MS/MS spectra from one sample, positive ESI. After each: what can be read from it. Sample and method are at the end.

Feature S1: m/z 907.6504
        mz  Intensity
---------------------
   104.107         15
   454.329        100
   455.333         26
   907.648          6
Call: Best ion formula, uncertain: C44H97N2O12P2+. Confidence 0.79. It comes off at 6.2 min.
Assigned peaks: 907.648: C44H97N2O12P2+ (precursor) | 104.107: C5H14NO+

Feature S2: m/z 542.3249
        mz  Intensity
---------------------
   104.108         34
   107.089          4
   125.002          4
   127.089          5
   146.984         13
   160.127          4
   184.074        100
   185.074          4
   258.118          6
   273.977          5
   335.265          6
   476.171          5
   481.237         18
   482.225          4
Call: Likely the lipid LPC 20:5 (C28H48NO7P, [M+H]+). Confidence 0.78. It comes off at 6.2 min.
Assigned peaks: 146.984: C4H4O4P+ | 104.108: C5H14NO+

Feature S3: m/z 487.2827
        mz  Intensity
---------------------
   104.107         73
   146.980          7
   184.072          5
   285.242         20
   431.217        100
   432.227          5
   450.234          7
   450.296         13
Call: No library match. No confident formula. Losses from the precursor: C4H8 to 431.217. Low-mass fragments fit 104.107 C5H14NO+. It comes off at 6.1 min.

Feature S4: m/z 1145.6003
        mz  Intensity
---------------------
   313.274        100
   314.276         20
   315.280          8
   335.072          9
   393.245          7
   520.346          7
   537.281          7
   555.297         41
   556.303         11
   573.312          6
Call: Best ion formula, uncertain: C50H99O24P2+. Confidence 0.51. It comes off at 6.4 min.
Assigned peaks: 313.274: C19H37O3+

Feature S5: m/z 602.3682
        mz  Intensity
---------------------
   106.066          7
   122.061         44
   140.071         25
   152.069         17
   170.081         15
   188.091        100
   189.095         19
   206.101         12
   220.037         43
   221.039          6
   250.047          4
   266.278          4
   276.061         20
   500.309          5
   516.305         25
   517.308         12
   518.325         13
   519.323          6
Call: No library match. Candidate ion formulas, none certain: C34H52NO8+ 0.29. It comes off at 6.5 min.

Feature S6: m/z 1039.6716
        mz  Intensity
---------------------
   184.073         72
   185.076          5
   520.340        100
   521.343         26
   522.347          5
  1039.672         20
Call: Best ion formula, uncertain: C52H101N2O14P2+. Much of the strong signal is not assigned to this ion. It comes off at 6.3 min.

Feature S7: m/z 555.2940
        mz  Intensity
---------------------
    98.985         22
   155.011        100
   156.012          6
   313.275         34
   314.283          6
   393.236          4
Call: Likely the lipid LPI 16:0 (C25H49O12P, [M+H-H2O]+). Confidence 0.72. It comes off at 6.4 min.
Assigned peaks: 393.236: C19H38O6P+ | 313.275: C19H37O3+ | 98.985: H4O4P+

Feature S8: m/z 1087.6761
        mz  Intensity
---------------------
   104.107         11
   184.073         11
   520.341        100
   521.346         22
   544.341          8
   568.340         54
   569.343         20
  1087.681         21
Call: The ion is C56H101N2O14P2+. A better scan would help confirm this. Much of the strong signal is not assigned to this ion. It comes off at 6.5 min.

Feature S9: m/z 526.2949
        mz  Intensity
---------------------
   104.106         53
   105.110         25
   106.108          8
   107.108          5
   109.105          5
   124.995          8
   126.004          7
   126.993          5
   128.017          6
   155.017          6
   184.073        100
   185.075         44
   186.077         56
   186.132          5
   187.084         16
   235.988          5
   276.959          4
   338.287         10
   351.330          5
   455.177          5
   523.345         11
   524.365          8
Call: Likely the lipid LPE 22:6 (C27H44NO7P, [M+H]+). A better scan would help confirm this. Confidence 0.71. It comes off at 6.4 min.
Assigned peaks: 338.287: C24H36N+ | 186.077: C8H12NO4+ | 184.073: C5H15NO4P+ | 104.106: C5H14NO+

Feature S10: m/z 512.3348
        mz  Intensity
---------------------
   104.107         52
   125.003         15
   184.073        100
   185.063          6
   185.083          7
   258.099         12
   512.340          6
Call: Tentatively the lipid LPC 16:0;O (C24H50NO8P, [M+H]+). A better scan would help confirm this. Confidence 0.78. It comes off at 6.2 min.
Assigned peaks: 184.073: C5H15NO4P+ | 104.107: C5H14NO+

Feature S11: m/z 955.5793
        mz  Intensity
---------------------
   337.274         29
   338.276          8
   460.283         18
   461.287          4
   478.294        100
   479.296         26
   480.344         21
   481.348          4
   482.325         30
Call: Best ion formula, uncertain: C46H89N2O14P2+. Confidence 0.77. It comes off at 6.4 min.

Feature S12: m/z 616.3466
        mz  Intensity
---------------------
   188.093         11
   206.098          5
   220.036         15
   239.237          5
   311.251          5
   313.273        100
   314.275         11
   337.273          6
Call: C27H55NO12P+; most likely C27H54NO12P as [M+H]+. No structure assigned. Confidence 0.86. It comes off at 6.3 min.
Assigned peaks: 337.273: C21H37O3+ | 313.273: C19H37O3+ | 239.237: C16H31O+ | 220.036: C7H11NO5P+ | 206.098: C15H12N+ | 188.093: C8H14NO4+
Possible structures for C27H54NO12P [M+H]+ (probability): CCCCCCCCCCCCCCCC(=O)OCC(O)COP(=O)(O)OCCNCC1(O)OCC(O)C(O)C1O 23% | CCCCCCCCCCCCCCCC(=O)OC(CO)COP(=O)(O)OCCNCC1(O)OCC(O)C(O)C1O 10% | not listed 67%

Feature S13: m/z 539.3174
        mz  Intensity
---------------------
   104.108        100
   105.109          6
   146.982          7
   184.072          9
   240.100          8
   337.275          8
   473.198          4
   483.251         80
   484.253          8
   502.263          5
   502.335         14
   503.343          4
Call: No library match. No confident formula. Losses from the precursor: C4H8 to 483.251. Low-mass fragments fit 104.108 C5H14NO+. It comes off at 6.4 min.

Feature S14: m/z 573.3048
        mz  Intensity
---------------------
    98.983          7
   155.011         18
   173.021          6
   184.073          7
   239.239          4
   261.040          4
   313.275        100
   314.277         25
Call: Likely the lipid LPI 16:0 (C25H49O12P, [M+H]+). Confidence 0.89. It comes off at 6.5 min.
Assigned peaks: 313.275: C19H37O3+ | 239.239: C16H31O+ | 98.983: H4O4P+

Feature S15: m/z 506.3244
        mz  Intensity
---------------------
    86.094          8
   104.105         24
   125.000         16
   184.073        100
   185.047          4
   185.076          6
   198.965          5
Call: C25H49NO7P+; most likely C25H48NO7P as [M+H]+. No structure assigned. Confidence 0.95. It comes off at 6.2 min.
Assigned peaks: 184.073: C5H15NO4P+ | 125.000: C2H6O4P+

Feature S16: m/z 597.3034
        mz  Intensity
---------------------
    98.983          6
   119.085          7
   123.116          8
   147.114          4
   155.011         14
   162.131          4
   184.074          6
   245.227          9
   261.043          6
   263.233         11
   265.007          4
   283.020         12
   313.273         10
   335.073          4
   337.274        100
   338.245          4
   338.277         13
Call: Tentatively the lipid LPI 18:2 (C27H49O12P, [M+H]+). Confidence 0.62. It comes off at 6.3 min.
Assigned peaks: 337.274: C21H37O3+ | 335.073: C9H20O11P+ | 313.273: C19H37O3+ | 245.227: C18H29+ | 123.116: C9H15+ | 119.085: C9H11+ | 98.983: H4O4P+

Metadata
Species: Mus musculus
Instrument: maXis
Sample: health: healthy; material: stomach; treatment: gavage of phenylalanocholic, leucocholic and tyrosocholic acid mix; background: antibiotic treated (ampicillin, vancomycin, neomycin, metronidazole); extract: methanol-water (7:3); method: C18 reverse phase, ESI positive, maXis Impact HD
Data set: Antibiotic Mice All Tissue
Keywords: Antibiotics, Bile Acids, Mice tissue
